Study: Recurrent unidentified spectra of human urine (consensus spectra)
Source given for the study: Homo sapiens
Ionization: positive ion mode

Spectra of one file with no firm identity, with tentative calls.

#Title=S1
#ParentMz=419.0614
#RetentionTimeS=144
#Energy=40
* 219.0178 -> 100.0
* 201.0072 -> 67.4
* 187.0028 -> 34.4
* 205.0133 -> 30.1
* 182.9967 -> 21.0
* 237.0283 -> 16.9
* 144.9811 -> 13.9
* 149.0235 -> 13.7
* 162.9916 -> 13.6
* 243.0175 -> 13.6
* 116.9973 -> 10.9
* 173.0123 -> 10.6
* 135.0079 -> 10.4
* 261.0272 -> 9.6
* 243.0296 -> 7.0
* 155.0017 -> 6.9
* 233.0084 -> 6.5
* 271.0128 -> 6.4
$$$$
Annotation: Probably not a sample metabolite as such: calcium adduct ion, CaC13H19N2O11+.

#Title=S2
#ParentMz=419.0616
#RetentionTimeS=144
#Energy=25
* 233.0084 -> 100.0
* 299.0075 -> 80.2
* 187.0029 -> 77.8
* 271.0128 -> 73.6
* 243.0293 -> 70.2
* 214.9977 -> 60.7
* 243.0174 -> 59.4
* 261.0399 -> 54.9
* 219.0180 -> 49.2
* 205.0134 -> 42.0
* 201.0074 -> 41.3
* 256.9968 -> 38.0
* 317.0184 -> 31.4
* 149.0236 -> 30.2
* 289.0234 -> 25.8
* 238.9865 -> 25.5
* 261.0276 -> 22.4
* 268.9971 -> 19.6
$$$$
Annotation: Reads as metal adduct ion.

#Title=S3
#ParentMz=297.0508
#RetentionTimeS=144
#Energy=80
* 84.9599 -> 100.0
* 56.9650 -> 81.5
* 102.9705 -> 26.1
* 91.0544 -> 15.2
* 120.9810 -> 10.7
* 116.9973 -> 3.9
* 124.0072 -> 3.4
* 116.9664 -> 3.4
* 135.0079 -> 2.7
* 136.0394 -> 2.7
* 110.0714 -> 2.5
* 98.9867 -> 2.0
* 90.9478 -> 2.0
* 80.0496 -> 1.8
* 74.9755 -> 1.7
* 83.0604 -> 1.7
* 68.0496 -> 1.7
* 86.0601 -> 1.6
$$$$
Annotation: Reads as inorganic or metal-containing ion.

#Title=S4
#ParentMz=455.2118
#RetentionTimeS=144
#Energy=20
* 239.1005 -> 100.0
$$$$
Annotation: Ion formula C18H32N4NaO8+; adduct and structure open. This scan alone may not settle the call.
Fragment ions: 239.1005: C9H16N2NaO4+

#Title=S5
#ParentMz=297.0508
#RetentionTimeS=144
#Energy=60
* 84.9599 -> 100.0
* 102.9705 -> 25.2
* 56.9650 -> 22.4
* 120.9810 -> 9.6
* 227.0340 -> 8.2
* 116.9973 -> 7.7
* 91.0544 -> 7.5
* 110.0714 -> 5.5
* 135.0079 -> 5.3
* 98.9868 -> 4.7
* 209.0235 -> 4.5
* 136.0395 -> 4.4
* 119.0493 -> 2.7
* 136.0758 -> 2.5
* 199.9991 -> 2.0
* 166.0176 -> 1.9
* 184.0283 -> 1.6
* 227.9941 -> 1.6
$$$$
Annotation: Reads as inorganic or metal-containing ion.

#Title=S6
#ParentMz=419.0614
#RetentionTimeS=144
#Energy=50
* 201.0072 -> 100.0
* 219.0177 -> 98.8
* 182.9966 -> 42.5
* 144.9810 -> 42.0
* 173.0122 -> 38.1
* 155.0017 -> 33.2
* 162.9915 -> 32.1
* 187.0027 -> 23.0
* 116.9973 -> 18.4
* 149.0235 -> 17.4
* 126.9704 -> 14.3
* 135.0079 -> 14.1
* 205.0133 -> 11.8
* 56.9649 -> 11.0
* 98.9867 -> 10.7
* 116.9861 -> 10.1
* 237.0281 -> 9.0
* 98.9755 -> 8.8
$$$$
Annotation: Probably not a sample metabolite as such: calcium adduct ion, CaC13H19N2O11+.

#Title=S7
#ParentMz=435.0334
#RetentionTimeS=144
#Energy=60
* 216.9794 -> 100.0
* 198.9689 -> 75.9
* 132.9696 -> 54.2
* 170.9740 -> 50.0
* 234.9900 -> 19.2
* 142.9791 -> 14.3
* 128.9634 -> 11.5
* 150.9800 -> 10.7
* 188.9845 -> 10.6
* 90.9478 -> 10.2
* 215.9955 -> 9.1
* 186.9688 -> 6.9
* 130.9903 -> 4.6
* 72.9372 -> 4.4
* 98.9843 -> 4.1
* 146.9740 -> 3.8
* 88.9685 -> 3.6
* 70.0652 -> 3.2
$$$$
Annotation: Reads as inorganic or metal-containing ion.

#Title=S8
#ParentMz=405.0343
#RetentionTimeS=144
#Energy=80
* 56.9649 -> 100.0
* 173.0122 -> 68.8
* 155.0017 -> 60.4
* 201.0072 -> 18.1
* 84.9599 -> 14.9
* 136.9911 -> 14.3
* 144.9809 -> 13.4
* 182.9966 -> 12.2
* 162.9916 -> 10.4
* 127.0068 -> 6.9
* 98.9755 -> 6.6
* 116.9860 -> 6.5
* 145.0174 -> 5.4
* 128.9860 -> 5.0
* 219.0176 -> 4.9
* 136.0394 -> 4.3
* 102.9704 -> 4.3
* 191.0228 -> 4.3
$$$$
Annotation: Probably not a sample metabolite as such: calcium adduct ion, CaC13H17O12+.

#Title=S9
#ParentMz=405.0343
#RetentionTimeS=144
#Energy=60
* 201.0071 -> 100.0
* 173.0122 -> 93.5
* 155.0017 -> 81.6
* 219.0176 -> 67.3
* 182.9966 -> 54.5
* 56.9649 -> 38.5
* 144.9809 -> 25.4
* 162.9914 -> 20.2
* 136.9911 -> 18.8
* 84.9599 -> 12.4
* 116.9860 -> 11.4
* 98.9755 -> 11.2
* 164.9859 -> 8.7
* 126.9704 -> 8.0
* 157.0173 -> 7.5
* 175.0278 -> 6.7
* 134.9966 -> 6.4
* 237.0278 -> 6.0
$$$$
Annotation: Probably not a sample metabolite as such: calcium adduct ion, CaC13H17O12+.

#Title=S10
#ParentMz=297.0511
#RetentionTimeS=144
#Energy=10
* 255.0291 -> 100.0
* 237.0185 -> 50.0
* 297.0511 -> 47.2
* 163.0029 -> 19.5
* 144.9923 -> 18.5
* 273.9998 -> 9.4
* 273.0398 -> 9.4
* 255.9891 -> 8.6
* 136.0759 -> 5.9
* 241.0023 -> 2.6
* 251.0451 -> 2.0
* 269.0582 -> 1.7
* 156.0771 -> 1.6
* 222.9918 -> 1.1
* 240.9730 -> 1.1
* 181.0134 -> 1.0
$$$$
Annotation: Reads as inorganic or metal-containing ion. This scan alone may not settle the call.

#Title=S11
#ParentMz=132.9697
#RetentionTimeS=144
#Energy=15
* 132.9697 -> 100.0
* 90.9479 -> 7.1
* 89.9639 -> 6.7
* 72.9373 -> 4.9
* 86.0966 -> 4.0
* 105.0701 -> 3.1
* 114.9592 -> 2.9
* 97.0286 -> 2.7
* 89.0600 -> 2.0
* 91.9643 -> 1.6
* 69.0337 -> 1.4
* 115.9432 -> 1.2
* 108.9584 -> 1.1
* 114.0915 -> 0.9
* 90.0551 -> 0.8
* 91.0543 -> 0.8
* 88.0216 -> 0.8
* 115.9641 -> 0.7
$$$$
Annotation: Probably not a sample metabolite as such: iron adduct ion, FeCH5N2O2+.

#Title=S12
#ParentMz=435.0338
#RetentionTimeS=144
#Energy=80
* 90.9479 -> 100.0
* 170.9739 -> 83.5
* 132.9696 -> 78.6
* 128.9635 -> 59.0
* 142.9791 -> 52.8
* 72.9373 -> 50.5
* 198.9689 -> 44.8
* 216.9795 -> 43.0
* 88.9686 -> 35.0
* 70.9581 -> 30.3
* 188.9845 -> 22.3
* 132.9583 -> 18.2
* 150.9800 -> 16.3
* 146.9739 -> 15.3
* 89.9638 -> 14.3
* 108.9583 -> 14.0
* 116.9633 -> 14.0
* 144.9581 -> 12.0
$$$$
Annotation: Reads as inorganic or metal-containing ion.

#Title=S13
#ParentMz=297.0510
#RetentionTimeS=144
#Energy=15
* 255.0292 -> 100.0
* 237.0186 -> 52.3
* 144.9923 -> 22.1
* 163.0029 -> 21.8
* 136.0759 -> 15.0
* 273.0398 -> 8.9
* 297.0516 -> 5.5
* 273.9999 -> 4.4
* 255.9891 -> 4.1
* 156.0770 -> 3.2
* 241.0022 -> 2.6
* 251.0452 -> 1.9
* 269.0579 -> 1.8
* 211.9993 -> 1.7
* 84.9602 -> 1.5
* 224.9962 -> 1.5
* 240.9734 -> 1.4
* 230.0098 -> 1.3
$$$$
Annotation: Reads as inorganic or metal-containing ion. This scan alone may not settle the call.

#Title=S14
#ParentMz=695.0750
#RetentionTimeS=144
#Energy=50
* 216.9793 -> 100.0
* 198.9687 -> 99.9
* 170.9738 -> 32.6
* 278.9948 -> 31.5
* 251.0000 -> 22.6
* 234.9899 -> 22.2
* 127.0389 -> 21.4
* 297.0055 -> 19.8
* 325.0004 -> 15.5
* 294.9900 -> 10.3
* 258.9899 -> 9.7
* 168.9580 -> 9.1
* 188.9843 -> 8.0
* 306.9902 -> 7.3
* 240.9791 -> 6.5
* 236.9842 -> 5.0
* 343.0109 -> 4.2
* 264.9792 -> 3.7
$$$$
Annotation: Reads as inorganic or metal-containing ion. This scan alone may not settle the call.

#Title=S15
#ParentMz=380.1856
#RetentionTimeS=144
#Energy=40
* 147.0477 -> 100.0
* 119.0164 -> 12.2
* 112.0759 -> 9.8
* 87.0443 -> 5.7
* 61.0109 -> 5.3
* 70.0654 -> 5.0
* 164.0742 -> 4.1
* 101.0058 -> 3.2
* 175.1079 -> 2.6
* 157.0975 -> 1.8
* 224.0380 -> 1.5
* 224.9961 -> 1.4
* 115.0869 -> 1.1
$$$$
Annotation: Ranked ion formulas (unconfirmed): C15H30N3O6S+ (93% of fragment height). Top candidate: [M+H]+ of C15H29N3O6S. Assuming C15H30N3O6S+: fragments: 164.0742 C6H14NO2S+, 147.0477 C6H11O2S+, 119.0164 C4H7O2S+, 112.0759 C6H10NO+, 87.0443 C4H7O2+, 70.0654 C4H8N+, 61.0109 C2H5S+. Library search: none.

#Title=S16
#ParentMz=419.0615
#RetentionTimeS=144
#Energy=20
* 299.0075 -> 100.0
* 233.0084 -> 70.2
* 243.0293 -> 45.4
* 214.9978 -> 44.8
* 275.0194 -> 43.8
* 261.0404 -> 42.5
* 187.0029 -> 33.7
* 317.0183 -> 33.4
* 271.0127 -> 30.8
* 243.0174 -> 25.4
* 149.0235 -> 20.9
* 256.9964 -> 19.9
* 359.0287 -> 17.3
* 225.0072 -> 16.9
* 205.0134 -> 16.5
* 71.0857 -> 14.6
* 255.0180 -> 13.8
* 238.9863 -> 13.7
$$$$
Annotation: Reads as metal adduct ion.

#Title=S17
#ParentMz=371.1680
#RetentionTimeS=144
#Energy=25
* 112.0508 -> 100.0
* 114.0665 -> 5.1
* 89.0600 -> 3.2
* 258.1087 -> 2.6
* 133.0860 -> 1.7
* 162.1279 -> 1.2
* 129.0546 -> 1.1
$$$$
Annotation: Ranked ion formulas (unconfirmed): C14H23N6O6+ (100% of fragment height). Top candidate: [M+H]+ of C14H22N6O6. Assuming C14H23N6O6+: main product ions: 114.0665 C4H8N3O+, 112.0508 C4H6N3O+. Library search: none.

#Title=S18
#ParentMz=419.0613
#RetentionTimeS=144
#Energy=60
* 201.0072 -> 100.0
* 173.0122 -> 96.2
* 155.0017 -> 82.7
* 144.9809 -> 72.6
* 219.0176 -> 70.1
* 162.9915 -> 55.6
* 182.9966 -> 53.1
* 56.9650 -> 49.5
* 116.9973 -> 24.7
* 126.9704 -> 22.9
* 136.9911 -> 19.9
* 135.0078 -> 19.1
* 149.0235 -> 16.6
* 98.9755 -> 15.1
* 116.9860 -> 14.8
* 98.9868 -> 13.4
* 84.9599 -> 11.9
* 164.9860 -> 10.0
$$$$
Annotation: Probably not a sample metabolite as such: calcium adduct ion, CaC13H19N2O11+.

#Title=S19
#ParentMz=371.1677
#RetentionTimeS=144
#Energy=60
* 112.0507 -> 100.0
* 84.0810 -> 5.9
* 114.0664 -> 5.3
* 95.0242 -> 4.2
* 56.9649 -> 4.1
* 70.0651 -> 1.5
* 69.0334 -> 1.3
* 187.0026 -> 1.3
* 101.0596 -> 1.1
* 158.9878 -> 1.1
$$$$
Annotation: Ranked ion formulas (unconfirmed): C14H23N6O6+ (87% of fragment height). Top candidate: [M+H]+ of C14H22N6O6. Assuming C14H23N6O6+: fragments: 114.0664 C4H8N3O+, 112.0507 C4H6N3O+, 95.0242 C4H3N2O+, 84.0810 C5H10N+. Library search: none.

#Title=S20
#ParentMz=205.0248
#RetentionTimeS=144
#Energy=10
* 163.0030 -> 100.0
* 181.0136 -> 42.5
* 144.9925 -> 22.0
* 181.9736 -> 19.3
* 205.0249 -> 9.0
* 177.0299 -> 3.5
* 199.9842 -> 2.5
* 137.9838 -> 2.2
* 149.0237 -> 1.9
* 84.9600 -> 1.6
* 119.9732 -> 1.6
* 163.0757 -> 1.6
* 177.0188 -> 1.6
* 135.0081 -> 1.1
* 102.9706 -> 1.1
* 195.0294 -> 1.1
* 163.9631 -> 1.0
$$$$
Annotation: Probably not a sample metabolite as such: calcium adduct ion, CaC3H9N4O4+. This scan alone may not settle the call.

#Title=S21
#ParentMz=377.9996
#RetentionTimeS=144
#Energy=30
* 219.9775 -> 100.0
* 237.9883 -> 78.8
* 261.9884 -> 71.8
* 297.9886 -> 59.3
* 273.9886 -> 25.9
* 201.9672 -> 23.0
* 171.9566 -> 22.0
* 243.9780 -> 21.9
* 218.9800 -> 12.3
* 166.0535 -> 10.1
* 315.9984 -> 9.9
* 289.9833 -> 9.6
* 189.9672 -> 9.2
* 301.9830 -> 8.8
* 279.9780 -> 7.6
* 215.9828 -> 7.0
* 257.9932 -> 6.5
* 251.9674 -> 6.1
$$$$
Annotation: Reads as inorganic or metal-containing ion. This scan alone may not settle the call.

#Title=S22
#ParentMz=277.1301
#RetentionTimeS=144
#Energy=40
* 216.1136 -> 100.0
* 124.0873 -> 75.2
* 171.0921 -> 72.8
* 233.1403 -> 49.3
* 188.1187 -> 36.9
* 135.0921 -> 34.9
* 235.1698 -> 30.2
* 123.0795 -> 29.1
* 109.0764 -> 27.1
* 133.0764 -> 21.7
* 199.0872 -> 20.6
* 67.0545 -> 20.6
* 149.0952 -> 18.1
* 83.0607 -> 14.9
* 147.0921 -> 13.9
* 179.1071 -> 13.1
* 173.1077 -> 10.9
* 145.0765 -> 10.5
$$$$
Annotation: Losses from the precursor: CO2 to 233.1403. Ranked ion formulas (unconfirmed): C13H17N4O3+ (95% of fragment height). Top candidate: [M+H]+ of C13H16N4O3. Assuming C13H17N4O3+: fragment formulas: 233.1403 C12H17N4O+, 216.1136 C12H14N3O+, 199.0872 C12H11N2O+, 188.1187 C11H14N3+, 179.1071 C11H15O2+, 173.1077 C11H13N2+, 171.0921 C11H11N2+, 147.0921 C9H11N2+, 145.0765 C9H9N2+, 135.0921 C8H11N2+, 133.0764 C8H9N2+, 124.0873 C6H10N3+, 109.0764 C6H9N2+, 83.0607 C4H7N2+, 67.0545 C5H7+. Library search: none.

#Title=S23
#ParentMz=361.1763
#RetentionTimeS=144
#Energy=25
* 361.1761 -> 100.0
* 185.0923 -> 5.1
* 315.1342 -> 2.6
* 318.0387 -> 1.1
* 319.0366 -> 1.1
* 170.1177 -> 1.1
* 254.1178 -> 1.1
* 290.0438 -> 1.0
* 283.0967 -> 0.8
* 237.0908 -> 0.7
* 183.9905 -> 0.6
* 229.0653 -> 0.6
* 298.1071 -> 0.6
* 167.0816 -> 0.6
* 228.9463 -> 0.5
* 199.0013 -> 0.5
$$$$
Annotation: Losses from the precursor: C2H6O to 315.1342. Ranked ion formulas (unconfirmed): C19H25N2O5+ (65% of fragment height). Top candidate: [M+H]+ of C19H24N2O5. Assuming C19H25N2O5+: fragments: 315.1342 C17H19N2O4+, 298.1071 C17H16NO4+, 283.0967 C17H15O4+, 254.1178 C16H16NO2+, 237.0908 C16H13O2+, 229.0653 C17H9O+, 185.0923 C8H13N2O3+, 170.1177 C9H16NO2+, 167.0816 C8H11N2O2+. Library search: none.

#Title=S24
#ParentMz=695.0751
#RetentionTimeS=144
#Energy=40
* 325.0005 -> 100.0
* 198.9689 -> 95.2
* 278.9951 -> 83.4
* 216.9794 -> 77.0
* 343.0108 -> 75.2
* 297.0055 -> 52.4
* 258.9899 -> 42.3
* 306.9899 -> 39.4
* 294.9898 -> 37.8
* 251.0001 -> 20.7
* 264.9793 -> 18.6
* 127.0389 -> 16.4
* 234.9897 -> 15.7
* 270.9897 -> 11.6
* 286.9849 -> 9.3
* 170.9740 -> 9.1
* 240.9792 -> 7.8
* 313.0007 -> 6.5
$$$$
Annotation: Reads as inorganic or metal-containing ion. This scan alone may not settle the call.

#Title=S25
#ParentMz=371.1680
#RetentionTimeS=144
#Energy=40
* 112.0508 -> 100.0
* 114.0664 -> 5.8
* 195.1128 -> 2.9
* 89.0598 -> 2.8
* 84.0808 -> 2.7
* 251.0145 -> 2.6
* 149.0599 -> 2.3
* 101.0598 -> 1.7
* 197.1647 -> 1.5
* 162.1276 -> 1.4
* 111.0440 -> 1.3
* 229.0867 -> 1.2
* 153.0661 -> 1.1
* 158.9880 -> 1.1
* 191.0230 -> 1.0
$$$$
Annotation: Small ions: 114.0664 C4H8N3O+, 112.0508 C4H6N3O+. Ranked ion formulas (unconfirmed): C14H23N6O6+ (84% of fragment height). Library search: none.
